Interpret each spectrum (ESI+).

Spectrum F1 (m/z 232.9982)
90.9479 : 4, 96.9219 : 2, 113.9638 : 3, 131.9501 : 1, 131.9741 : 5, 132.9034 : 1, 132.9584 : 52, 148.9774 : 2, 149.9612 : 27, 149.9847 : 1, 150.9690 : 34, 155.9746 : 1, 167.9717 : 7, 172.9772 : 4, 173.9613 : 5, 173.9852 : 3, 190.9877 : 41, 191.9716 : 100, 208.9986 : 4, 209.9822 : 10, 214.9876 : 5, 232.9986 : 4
Reads as inorganic or metal-containing ion. Eluted at 1.1 min.

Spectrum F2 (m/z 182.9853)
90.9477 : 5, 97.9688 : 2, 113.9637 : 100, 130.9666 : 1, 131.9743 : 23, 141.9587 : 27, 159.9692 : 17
Reads as inorganic or metal-containing ion. Eluted at 1.1 min.

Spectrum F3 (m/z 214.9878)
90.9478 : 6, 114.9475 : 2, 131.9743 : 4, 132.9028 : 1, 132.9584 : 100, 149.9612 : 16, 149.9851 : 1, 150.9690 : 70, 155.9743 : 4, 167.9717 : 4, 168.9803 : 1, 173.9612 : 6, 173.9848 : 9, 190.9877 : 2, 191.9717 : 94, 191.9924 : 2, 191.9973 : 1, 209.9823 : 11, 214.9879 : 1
Reads as inorganic or metal-containing ion. Eluted at 1.1 min.

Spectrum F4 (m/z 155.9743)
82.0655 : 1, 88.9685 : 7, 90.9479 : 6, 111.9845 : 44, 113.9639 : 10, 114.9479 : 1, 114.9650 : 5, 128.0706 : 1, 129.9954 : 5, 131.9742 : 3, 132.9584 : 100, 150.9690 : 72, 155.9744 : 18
Reads as inorganic or metal-containing ion. Eluted at 1.1 min.

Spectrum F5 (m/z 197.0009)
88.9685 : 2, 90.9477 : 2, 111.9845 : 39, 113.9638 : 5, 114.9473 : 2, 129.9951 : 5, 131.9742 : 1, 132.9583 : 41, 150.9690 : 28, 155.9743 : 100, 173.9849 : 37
Reads as inorganic or metal-containing ion. Eluted at 1.1 min.

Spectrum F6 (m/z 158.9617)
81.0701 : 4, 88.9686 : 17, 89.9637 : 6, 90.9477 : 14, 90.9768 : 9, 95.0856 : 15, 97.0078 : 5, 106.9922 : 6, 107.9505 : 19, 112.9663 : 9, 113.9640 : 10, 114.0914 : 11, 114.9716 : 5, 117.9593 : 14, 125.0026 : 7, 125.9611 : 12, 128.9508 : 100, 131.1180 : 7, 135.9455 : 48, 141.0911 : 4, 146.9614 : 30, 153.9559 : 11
Reads as inorganic or metal-containing ion. Eluted at 1.1 min.

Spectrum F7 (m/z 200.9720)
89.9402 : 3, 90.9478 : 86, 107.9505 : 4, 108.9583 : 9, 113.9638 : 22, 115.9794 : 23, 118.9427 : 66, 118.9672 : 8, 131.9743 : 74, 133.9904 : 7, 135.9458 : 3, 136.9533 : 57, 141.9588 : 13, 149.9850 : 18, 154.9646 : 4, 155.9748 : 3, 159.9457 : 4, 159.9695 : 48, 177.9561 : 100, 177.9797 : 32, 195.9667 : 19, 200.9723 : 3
Reads as inorganic or metal-containing ion. Eluted at 1.1 min.

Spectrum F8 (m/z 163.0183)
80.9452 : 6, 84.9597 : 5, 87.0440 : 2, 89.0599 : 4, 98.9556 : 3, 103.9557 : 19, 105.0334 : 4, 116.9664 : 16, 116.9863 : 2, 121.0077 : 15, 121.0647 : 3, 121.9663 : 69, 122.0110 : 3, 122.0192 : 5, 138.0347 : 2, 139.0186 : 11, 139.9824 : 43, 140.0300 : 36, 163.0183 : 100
Losses from the precursor: C2H2O to 121.0077. Formula: undetermined. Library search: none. Eluted at 1.1 min.

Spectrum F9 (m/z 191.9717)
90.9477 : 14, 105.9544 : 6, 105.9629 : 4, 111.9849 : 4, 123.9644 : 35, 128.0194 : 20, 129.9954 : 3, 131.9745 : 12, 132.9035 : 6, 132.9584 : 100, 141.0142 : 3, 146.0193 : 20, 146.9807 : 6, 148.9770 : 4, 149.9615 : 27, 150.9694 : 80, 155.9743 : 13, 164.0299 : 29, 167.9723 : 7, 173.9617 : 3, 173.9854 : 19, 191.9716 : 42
Reads as inorganic or metal-containing ion. Eluted at 1.2 min.

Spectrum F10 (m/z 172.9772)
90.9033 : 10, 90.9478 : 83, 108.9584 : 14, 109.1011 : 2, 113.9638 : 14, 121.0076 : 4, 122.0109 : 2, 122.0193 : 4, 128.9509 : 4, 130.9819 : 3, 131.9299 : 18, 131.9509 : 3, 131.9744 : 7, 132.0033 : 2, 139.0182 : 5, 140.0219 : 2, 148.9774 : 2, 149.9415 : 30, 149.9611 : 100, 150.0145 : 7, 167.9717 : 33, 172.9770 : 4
Reads as inorganic or metal-containing ion. Eluted at 1.2 min.

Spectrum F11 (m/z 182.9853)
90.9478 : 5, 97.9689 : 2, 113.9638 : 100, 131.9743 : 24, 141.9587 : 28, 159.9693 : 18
Reads as inorganic or metal-containing ion. Eluted at 1.2 min.

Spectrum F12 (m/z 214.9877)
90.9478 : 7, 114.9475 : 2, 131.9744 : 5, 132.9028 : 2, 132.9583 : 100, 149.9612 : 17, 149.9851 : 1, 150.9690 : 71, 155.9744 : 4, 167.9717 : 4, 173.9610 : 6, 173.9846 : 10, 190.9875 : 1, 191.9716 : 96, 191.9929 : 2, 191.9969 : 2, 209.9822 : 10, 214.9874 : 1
Reads as inorganic or metal-containing ion. Eluted at 1.2 min.

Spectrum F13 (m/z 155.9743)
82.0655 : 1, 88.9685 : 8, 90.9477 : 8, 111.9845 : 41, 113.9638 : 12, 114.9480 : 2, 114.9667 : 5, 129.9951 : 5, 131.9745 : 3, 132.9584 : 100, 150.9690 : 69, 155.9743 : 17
Reads as inorganic or metal-containing ion. Eluted at 1.2 min.

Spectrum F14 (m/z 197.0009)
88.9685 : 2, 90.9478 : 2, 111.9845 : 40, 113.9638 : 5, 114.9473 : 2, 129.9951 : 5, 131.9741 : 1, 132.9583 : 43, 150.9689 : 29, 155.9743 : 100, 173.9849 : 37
Reads as inorganic or metal-containing ion. Eluted at 1.2 min.

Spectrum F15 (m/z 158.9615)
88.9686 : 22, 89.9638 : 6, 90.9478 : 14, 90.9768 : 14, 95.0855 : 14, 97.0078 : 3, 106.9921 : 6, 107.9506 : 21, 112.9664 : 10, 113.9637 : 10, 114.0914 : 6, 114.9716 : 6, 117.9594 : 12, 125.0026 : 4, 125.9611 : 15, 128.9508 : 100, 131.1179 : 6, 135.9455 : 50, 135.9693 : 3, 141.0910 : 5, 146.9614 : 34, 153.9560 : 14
Reads as inorganic or metal-containing ion. Eluted at 1.2 min.

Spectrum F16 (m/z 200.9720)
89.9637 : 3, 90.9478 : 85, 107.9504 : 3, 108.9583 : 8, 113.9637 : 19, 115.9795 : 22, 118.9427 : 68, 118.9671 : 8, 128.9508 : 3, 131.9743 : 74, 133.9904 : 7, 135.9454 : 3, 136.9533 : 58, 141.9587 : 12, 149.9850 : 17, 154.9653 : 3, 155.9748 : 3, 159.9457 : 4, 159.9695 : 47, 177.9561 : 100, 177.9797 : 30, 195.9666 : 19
Reads as inorganic or metal-containing ion. Eluted at 1.2 min.

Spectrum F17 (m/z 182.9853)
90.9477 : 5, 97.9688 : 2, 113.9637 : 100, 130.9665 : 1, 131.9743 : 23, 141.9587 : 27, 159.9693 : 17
Reads as inorganic or metal-containing ion. Eluted at 1.3 min.

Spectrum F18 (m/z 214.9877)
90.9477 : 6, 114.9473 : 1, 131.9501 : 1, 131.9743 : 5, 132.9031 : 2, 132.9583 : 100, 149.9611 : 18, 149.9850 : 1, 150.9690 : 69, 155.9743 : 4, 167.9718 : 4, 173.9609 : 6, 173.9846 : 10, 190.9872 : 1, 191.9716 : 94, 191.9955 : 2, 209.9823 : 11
Reads as inorganic or metal-containing ion. Eluted at 1.3 min.

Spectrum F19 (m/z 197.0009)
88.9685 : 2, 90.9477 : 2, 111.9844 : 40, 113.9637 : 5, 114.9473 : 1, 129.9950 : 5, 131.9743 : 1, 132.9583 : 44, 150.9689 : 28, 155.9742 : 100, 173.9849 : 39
Reads as inorganic or metal-containing ion. Eluted at 1.3 min.

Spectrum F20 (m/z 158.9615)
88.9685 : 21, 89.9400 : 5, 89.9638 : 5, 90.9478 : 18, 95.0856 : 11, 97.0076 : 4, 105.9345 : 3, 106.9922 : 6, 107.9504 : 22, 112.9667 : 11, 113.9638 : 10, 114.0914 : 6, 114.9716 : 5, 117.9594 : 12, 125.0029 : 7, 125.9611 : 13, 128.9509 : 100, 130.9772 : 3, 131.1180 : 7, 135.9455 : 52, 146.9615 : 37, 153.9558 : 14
Reads as inorganic or metal-containing ion. Eluted at 1.3 min.

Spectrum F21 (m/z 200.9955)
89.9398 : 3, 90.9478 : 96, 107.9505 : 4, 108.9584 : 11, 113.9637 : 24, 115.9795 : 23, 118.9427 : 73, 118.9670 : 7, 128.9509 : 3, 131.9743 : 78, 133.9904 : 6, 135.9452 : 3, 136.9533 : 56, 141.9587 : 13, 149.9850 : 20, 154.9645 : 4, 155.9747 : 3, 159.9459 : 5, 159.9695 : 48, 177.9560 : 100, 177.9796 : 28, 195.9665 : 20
Reads as inorganic or metal-containing ion. Eluted at 1.3 min.

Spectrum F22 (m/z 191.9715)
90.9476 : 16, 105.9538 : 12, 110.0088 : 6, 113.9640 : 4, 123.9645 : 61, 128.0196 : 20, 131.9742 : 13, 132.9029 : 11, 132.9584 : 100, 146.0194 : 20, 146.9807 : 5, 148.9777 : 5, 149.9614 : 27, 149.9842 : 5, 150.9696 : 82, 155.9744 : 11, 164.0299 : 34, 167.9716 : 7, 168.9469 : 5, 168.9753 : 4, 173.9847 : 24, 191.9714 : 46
Reads as inorganic or metal-containing ion. Eluted at 1.3 min.

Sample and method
Instrument: Q Exactive
Study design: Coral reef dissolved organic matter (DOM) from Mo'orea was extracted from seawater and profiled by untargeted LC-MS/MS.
Run details: run type: blank; method: Q Exactive LC-MS/MS, PPL extract
Study: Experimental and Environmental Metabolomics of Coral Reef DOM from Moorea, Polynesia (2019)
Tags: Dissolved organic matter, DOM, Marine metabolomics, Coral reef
